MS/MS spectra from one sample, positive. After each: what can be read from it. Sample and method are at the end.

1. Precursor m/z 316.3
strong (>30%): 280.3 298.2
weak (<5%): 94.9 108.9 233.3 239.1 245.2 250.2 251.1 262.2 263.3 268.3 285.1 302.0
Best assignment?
Ion formula probably C18H38NO3+. This spectrum alone may not be enough to confirm it. RT = 3908 s Energy setting: 35.

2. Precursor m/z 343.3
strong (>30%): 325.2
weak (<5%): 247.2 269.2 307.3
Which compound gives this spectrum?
Ion formula probably C20H39O2S+. This spectrum alone may not be enough to confirm it. RT = 3900 s Energy setting: 35.

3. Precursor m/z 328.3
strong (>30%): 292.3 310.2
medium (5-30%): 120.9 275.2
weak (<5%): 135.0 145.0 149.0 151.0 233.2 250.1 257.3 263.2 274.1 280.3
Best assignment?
Ion formula probably C19H38NO3+. This spectrum alone may not be enough to confirm it. RT = 3908 s Energy setting: 35.

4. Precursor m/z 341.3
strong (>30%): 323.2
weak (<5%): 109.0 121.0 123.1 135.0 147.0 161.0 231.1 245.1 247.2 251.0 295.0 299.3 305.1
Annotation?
Ion formula probably C23H33O2+. This spectrum alone may not be enough to confirm it. RT = 3916 s Energy setting: 35.

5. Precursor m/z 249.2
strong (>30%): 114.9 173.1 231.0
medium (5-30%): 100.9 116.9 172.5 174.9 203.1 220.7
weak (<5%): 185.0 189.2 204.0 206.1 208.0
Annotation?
Ion formula probably C13H29O4+. This spectrum alone may not be enough to confirm it. RT = 3914 s Energy setting: 35.

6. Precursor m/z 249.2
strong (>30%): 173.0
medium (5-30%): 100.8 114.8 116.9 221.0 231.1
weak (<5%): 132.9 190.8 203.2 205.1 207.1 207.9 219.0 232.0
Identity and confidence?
Ion formula probably C13H29O4+. This spectrum alone may not be enough to confirm it. RT = 3909 s Energy setting: 35.

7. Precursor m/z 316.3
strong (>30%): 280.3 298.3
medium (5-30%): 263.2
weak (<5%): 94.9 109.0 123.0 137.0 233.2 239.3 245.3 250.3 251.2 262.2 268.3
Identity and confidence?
Ion formula probably C18H38NO3+. This spectrum alone may not be enough to confirm it. RT = 3903 s Energy setting: 35.

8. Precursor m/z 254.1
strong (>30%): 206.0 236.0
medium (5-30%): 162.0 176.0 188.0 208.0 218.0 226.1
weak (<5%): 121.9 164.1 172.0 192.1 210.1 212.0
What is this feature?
Ion formula probably C12H16NO5+. This spectrum alone may not be enough to confirm it. RT = 3900 s Energy setting: 35.

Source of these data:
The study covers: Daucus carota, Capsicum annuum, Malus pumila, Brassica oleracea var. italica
Acquired on: LTQ-FT (Thermo Fisher Scientific)
Run details: tissue: peeled bulb; isolate: KDRI2022_SE62_KP012; organism: Allium cepa
Study: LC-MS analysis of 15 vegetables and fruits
